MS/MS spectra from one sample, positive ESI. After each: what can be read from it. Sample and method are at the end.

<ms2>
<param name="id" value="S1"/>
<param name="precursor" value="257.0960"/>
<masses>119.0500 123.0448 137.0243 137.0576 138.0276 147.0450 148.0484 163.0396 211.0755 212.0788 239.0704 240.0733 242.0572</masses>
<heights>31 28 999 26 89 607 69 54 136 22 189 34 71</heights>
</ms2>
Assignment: Reads as calcium adduct ion (CaC11H18N2ONa+). Eluted at 3.5 min.

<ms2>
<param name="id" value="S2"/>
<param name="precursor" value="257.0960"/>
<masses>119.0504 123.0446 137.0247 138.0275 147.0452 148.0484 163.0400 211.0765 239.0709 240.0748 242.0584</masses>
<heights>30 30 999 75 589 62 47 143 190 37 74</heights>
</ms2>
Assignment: Reads as calcium adduct ion (CaC11H18N2ONa+). Eluted at 3.5 min.

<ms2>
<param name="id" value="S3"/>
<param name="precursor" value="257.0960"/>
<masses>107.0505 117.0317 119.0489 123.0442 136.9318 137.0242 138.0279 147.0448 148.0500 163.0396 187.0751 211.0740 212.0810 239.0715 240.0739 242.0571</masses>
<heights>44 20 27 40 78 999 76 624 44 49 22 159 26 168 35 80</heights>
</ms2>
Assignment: Reads as calcium adduct ion (CaC11H18N2ONa+). Eluted at 3.6 min.

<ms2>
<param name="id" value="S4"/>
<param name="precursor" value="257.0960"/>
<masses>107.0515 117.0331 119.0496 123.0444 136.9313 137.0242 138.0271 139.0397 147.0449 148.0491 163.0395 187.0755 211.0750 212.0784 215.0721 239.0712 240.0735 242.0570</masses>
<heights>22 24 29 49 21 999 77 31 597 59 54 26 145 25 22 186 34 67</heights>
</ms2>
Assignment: Reads as calcium adduct ion (CaC11H18N2ONa+). Eluted at 3.6 min.

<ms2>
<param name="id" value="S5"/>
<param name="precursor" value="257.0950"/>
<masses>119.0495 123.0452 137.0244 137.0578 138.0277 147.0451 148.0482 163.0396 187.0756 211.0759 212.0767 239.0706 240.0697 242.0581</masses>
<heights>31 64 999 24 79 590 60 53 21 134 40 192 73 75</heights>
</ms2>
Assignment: Reads as calcium adduct ion (CaC11H18N2ONa+). Eluted at 3.9 min.

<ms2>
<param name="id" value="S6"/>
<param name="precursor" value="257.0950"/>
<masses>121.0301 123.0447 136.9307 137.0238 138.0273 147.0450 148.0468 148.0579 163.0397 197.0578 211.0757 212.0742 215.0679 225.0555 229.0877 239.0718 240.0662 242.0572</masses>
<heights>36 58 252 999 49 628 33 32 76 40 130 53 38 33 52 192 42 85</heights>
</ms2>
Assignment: Reads as calcium adduct ion (CaC11H18N2ONa+). Eluted at 4.0 min.

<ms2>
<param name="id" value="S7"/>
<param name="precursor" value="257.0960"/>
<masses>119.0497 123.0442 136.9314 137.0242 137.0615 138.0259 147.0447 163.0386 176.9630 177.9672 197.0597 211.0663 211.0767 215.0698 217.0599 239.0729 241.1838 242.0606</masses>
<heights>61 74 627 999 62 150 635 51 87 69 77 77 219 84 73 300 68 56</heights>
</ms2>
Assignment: Reads as calcium adduct ion (CaC11H18N2ONa+). Eluted at 4.1 min.

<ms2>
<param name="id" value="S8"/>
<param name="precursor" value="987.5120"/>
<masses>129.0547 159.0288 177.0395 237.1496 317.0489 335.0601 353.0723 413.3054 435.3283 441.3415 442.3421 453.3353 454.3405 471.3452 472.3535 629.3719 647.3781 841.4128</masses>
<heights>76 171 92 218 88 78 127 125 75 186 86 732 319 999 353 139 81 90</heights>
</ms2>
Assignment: Likely formula C49H78O20 ([M+H]+, ion C49H79O20+). Eluted at 5.0 min.

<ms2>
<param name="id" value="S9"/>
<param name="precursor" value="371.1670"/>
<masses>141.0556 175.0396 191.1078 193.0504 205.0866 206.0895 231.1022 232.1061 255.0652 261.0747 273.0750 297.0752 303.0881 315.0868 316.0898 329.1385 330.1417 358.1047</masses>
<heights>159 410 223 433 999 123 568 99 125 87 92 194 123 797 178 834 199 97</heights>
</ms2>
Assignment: Reads as metal adduct ion. Eluted at 5.4 min.

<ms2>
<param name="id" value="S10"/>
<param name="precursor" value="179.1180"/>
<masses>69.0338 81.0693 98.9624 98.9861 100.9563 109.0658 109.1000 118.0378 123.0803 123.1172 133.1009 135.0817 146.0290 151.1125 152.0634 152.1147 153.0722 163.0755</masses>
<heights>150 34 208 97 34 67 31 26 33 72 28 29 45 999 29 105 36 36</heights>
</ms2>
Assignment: Ion formula probably C10H15N2O+. This spectrum alone may not be enough to confirm it. Eluted at 6.2 min.

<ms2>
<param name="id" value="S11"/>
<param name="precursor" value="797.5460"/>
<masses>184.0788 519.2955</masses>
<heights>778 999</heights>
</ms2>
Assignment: Ion formula probably C41H79N2NaO9P+. Another ion of the same compound would help confirm this. Eluted at 7.9 min.

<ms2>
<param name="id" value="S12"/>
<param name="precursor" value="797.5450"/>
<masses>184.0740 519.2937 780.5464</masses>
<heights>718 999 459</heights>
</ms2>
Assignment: Ion formula probably C41H79N2NaO9P+. Another ion of the same compound would help confirm this. Eluted at 8.0 min.

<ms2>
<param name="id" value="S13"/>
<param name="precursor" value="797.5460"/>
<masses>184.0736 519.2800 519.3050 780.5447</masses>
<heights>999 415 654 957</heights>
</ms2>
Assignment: Ion formula probably C41H79N2NaO9P+. Another ion of the same compound would help confirm this. Eluted at 8.1 min.

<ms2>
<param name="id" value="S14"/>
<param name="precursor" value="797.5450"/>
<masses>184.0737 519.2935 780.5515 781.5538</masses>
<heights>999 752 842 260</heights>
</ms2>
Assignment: Ion formula probably C41H79N2NaO9P+. Another ion of the same compound would help confirm this. Eluted at 8.1 min.

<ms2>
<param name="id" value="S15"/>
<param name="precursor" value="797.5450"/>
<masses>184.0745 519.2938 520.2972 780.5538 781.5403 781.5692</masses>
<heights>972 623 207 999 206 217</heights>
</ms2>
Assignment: Ion formula probably C41H79N2NaO9P+. Another ion of the same compound would help confirm this. Eluted at 8.2 min.

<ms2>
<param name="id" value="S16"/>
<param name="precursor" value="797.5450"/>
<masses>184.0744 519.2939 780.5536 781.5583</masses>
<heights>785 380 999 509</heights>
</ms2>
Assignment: Ion formula probably C41H79N2NaO9P+. Another ion of the same compound would help confirm this. Eluted at 8.2 min.

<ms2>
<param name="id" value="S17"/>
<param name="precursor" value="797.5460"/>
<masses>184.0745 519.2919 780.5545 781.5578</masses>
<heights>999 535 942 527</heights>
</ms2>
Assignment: Ion formula probably C41H79N2NaO9P+. Another ion of the same compound would help confirm this. Eluted at 8.3 min.

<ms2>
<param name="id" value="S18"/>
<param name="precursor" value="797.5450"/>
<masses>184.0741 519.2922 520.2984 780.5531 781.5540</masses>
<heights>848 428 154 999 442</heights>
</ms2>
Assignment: Ion formula probably C41H79N2NaO9P+. Another ion of the same compound would help confirm this. Eluted at 8.3 min.

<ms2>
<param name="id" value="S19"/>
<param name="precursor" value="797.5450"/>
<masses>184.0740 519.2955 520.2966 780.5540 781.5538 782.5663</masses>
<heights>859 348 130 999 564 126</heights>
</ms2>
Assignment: Ion formula probably C41H79N2NaO9P+. Another ion of the same compound would help confirm this. Eluted at 8.3 min.

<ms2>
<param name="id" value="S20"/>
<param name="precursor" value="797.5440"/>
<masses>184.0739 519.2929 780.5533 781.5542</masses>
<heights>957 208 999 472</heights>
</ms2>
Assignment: Ion formula probably C41H79N2NaO9P+. Another ion of the same compound would help confirm this. Eluted at 8.4 min.

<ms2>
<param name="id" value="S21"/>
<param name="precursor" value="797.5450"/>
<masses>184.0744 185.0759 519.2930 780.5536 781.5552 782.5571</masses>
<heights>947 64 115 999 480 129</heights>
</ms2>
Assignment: Ion formula probably C41H79N2NaO9P+. Another ion of the same compound would help confirm this. Eluted at 8.5 min.

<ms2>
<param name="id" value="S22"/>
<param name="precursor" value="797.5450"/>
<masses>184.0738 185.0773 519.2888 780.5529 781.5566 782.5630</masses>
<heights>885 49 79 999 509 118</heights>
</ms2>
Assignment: Ion formula probably C41H79N2NaO9P+. Another ion of the same compound would help confirm this. Eluted at 8.5 min.

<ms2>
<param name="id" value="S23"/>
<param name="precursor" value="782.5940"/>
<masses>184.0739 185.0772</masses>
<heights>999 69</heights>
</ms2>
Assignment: Ion formula probably C45H83NO7P+. What was isolated is the M+2 isotope of that ion. Eluted at 9.0 min.

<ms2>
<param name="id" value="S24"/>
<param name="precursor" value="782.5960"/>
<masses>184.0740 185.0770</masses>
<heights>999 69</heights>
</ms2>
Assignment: Ion formula probably C45H83NO7P+. Eluted at 9.1 min.

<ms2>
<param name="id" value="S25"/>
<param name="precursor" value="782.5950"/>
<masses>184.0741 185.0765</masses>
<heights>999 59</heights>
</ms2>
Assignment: Ion formula probably C45H83NO7P+. Eluted at 9.1 min.

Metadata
Species: Camellia sinensis
Material: green tea
Title: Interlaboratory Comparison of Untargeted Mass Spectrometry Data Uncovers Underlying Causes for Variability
